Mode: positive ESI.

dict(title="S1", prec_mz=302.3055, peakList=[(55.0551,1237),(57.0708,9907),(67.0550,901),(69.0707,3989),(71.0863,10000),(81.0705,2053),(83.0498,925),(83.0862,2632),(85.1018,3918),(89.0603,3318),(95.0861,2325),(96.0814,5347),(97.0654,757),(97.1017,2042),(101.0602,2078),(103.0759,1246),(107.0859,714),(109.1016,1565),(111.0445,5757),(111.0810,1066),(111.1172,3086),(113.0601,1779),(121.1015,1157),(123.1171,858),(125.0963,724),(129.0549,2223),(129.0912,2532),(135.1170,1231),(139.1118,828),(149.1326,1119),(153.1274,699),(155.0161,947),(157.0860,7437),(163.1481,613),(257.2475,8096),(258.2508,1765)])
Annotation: Low-mass fragments fit 103.0759 C5H11O2+, 101.0602 C5H9O2+, 97.1017 C7H13+, 97.0654 C6H9O+, 96.0814 C6H10N+, 95.0861 C7H11+, 89.0603 C4H9O2+, 85.1018 C6H13+, 83.0862 C6H11+, 83.0498 C5H7O+, 81.0705 C6H9+, 71.0863 C5H11+, 69.0707 C5H9+, 67.0550 C5H7+. Retention 47.8 min.

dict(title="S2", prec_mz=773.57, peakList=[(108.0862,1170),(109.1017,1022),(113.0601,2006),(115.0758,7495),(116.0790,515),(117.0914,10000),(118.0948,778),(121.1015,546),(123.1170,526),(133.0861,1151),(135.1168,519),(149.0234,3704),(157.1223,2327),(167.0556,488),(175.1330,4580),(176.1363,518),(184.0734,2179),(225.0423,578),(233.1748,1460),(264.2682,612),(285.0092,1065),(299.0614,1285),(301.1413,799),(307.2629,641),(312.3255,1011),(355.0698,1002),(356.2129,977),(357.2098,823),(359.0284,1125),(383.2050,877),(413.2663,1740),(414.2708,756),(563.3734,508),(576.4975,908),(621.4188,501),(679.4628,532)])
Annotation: Low-mass fragments fit 135.1168 C10H15+, 123.1170 C9H15+, 121.1015 C9H13+, 117.0914 C6H13O2+, 115.0758 C6H11O2+, 113.0601 C6H9O2+, 109.1017 C8H13+. Retention 47.9 min.

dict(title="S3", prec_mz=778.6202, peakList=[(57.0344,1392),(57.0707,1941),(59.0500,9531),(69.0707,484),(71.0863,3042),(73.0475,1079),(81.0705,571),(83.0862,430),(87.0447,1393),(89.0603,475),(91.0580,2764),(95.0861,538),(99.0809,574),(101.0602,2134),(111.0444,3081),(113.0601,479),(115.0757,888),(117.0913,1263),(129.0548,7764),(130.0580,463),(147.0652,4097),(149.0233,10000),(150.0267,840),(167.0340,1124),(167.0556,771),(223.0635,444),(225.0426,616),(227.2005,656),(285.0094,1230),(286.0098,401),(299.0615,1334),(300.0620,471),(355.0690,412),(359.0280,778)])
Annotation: Low-mass fragments fit 129.0548 C6H9O3+, 117.0913 C6H13O2+, 115.0757 C6H11O2+, 111.0444 C6H7O2+, 101.0602 C5H9O2+, 99.0809 C6H11O+, 95.0861 C7H11+, 87.0447 C4H7O2+, 81.0705 C6H9+, 71.0863 C5H11+, 59.0500 C3H7O+. Retention 47.8 min.

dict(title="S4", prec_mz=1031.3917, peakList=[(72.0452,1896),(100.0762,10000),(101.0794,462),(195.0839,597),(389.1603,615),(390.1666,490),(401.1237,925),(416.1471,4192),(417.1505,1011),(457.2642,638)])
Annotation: Low-mass fragments fit 100.0762 C5H10NO+, 72.0452 C3H6NO+. Retention 47.8 min.

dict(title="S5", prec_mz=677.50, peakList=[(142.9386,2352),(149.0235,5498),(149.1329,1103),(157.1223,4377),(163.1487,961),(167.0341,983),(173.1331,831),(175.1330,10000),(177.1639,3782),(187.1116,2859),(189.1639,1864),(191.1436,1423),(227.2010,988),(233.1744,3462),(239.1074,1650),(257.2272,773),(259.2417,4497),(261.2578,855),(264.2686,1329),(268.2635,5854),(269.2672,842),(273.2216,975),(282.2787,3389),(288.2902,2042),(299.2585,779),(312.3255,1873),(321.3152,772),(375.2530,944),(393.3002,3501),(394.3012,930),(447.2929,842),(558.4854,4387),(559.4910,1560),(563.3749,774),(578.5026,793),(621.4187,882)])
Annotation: Low-mass fragments fit 173.1331 C13H17+, 163.1487 C12H19+, 149.1329 C11H17+. Retention 47.9 min.

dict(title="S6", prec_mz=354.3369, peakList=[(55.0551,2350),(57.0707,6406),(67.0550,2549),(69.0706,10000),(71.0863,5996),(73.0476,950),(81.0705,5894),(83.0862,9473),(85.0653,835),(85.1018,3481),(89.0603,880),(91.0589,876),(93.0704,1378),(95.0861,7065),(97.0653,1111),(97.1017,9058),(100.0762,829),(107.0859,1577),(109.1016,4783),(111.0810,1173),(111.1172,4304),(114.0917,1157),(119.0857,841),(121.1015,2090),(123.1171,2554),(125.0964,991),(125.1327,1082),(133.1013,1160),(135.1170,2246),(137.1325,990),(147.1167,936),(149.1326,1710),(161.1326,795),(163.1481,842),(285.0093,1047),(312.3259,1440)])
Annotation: Low-mass fragments fit 149.1326 C11H17+, 137.1325 C10H17+, 135.1170 C10H15+, 125.1327 C9H17+, 125.0964 C8H13O+, 123.1171 C9H15+, 121.1015 C9H13+, 119.0857 C9H11+, 114.0917 C6H12NO+, 111.1172 C8H15+, 111.0810 C7H11O+, 109.1016 C8H13+, 107.0859 C8H11+, 100.0762 C5H10NO+, 97.1017 C7H13+, 97.0653 C6H9O+, 95.0861 C7H11+, 93.0704 C7H9+, 89.0603 C4H9O2+, 85.1018 C6H13+, 85.0653 C5H9O+, 83.0862 C6H11+, 81.0705 C6H9+, 71.0863 C5H11+, 69.0706 C5H9+, 67.0550 C5H7+. Retention 48.0 min.

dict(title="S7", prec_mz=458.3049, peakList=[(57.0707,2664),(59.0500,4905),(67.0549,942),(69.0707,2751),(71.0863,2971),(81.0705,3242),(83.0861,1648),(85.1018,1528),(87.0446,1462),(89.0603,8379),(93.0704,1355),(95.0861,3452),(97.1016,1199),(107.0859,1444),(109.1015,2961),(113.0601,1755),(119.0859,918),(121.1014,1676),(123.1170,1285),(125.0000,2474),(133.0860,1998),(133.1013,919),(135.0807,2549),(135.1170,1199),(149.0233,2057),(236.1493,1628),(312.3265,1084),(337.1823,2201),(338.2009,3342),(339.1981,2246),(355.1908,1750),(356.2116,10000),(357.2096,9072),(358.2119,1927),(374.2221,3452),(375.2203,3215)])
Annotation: Low-mass fragments fit 135.1170 C10H15+, 135.0807 C9H11O+, 123.1170 C9H15+, 121.1014 C9H13+, 119.0859 C9H11+, 113.0601 C6H9O2+, 109.1015 C8H13+, 107.0859 C8H11+, 97.1016 C7H13+, 95.0861 C7H11+, 93.0704 C7H9+, 89.0603 C4H9O2+, 87.0446 C4H7O2+, 85.1018 C6H13+, 83.0861 C6H11+, 81.0705 C6H9+, 71.0863 C5H11+, 69.0707 C5H9+, 67.0549 C5H7+, 59.0500 C3H7O+. Retention 47.7 min.

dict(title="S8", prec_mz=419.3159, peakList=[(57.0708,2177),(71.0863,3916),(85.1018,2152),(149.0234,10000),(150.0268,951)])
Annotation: Low-mass fragments fit 85.1018 C6H13+, 71.0863 C5H11+. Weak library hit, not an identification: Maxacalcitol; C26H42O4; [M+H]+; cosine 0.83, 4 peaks. Retention 47.9 min.

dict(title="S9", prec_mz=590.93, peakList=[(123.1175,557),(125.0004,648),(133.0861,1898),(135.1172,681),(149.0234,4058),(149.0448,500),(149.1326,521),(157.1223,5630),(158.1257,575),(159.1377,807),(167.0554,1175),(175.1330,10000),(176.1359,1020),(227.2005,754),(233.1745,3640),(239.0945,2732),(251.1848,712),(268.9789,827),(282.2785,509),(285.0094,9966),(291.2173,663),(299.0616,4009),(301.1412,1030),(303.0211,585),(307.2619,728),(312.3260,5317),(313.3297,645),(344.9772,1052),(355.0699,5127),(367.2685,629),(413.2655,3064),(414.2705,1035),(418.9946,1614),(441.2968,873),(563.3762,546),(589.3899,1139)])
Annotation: Low-mass fragments fit 149.1326 C11H17+, 135.1172 C10H15+, 123.1175 C9H15+. Retention 47.9 min.

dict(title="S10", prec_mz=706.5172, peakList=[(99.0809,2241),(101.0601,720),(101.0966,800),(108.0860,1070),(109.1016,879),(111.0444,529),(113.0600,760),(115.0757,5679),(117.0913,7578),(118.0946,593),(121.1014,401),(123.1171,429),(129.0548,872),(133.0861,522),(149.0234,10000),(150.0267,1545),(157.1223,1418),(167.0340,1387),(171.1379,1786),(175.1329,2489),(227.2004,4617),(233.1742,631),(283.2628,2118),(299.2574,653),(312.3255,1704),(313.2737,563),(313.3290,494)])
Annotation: Low-mass fragments fit 129.0548 C6H9O3+, 117.0913 C6H13O2+, 115.0757 C6H11O2+, 113.0600 C6H9O2+, 111.0444 C6H7O2+, 109.1016 C8H13+, 101.0966 C6H13O+, 101.0601 C5H9O2+, 99.0809 C6H11O+. Retention 47.8 min.

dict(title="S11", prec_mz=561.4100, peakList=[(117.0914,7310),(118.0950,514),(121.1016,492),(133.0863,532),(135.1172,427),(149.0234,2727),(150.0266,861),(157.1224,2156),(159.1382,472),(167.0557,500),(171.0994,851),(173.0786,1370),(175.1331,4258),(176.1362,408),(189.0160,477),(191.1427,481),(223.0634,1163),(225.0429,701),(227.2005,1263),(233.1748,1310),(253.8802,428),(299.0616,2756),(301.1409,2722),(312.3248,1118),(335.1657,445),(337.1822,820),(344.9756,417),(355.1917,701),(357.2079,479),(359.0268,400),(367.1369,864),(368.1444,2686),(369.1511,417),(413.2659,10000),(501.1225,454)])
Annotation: Low-mass fragments fit 117.0914 C6H13O2+. Retention 47.8 min.

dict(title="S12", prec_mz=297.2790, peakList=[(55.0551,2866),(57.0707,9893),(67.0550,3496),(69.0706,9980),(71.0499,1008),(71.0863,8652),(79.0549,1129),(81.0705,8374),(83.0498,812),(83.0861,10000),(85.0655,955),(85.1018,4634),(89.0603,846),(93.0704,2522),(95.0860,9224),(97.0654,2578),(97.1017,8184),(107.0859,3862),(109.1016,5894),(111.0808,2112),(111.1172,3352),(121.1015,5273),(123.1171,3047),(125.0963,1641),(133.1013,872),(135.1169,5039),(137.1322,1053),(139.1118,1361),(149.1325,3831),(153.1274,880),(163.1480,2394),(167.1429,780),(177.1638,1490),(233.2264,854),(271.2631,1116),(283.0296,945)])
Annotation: Low-mass fragments fit 125.0963 C8H13O+, 123.1171 C9H15+, 111.1172 C8H15+, 111.0808 C7H11O+, 109.1016 C8H13+, 97.1017 C7H13+, 97.0654 C6H9O+, 95.0860 C7H11+, 93.0704 C7H9+, 89.0603 C4H9O2+, 85.1018 C6H13+, 85.0655 C5H9O+, 83.0861 C6H11+, 83.0498 C5H7O+, 81.0705 C6H9+, 79.0549 C6H7+, 71.0863 C5H11+, 71.0499 C4H7O+, 69.0706 C5H9+, 67.0550 C5H7+. Retention 47.8 min.

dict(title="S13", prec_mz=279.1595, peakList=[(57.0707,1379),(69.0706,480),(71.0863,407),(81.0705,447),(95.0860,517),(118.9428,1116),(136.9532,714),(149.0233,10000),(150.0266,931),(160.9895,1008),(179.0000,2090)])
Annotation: Low-mass fragments fit 95.0860 C7H11+, 57.0707 C4H9+. Retention 47.7 min.

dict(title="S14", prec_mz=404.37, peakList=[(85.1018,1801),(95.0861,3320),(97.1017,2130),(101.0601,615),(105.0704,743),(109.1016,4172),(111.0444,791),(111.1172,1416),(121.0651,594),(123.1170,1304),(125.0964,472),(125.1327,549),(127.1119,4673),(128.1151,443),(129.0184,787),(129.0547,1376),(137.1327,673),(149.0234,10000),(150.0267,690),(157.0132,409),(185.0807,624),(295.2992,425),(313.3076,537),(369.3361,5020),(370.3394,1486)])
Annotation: Low-mass fragments fit 137.1327 C10H17+, 127.1119 C8H15O+, 125.1327 C9H17+, 123.1170 C9H15+, 121.0651 C8H9O+, 111.1172 C8H15+, 111.0444 C6H7O2+, 109.1016 C8H13+, 105.0704 C8H9+, 101.0601 C5H9O2+, 97.1017 C7H13+, 95.0861 C7H11+, 85.1018 C6H13+. Retention 47.9 min.

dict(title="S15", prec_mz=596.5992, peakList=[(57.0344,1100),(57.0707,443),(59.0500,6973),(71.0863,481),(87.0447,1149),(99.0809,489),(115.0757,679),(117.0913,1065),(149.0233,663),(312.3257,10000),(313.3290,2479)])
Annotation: Low-mass fragments fit 117.0913 C6H13O2+, 115.0757 C6H11O2+, 87.0447 C4H7O2+, 59.0500 C3H7O+. Retention 47.9 min.

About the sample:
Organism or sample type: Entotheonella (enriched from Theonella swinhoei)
MS platform: Q Exactive
Study design: Extracts of the marine sponge Theonella swinhoei (yellow chemotype) were compared with extracts of Entotheonella-enriched cell fractions obtained by differential centrifugation. The aim was to show which sponge natural products are associated with the Entotheonella symbiont.
Project: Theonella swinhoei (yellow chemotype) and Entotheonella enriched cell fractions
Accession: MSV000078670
